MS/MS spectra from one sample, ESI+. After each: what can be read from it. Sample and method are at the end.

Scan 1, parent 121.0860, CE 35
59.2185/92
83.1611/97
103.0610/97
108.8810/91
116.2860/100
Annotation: Ion formula probably C5H13O3+. A better scan would help confirm this. Much of the strong signal is not assigned to this ion. Observed at 8.8 min.

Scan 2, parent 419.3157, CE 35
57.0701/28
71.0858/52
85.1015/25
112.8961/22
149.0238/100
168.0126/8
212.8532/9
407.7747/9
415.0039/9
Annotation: Ranked ion formulas (unconfirmed): C26H43O4+ (score 0.83, explains 63%). Under C26H43O4+: main product ions: 149.0238 C8H5O3+, 85.1015 C6H13+, 71.0858 C5H11+, 57.0701 C4H9+. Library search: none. Observed at 8.8 min.

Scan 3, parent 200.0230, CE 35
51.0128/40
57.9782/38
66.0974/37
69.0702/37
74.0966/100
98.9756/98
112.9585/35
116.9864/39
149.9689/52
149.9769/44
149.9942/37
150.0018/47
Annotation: Likely inorganic or metal-containing ion. Observed at 8.8 min.

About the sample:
Source: Vibrio cholerae
Acquired on: Thermo Fusion Orbitrap
Method: hilic pos
Material: bacterial cells
Strain: N16961 background
Project: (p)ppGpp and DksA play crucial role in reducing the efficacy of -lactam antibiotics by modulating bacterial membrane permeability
